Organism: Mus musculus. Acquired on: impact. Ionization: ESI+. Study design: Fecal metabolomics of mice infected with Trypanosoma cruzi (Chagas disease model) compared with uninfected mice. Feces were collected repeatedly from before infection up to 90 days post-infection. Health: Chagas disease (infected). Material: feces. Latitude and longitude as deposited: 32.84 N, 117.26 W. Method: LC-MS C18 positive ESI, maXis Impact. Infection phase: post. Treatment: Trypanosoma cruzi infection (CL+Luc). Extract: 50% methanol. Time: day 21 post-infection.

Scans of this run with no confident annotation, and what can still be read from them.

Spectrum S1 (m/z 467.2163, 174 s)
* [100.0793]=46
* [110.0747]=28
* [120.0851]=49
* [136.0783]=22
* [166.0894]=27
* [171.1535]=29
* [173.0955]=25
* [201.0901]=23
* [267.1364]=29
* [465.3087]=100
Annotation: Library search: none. Formula: undetermined.

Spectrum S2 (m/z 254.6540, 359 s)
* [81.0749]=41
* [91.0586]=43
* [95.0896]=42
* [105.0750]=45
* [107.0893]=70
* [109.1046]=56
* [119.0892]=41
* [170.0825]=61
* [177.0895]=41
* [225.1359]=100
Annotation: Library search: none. Formula: undetermined.

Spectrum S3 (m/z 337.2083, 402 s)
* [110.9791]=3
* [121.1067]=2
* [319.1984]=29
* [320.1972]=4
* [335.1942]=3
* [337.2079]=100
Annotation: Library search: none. Candidate ion formulas, none certain: C15H34N2O2PS+ (72% of fragment height). The first would be C15H33N2O2PS as [M+H]+. Losses from the precursor: H2O to 319.1984.

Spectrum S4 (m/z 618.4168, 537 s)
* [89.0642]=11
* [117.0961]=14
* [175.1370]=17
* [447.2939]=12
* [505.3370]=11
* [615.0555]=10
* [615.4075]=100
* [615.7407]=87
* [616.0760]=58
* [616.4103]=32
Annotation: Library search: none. Formula: undetermined.
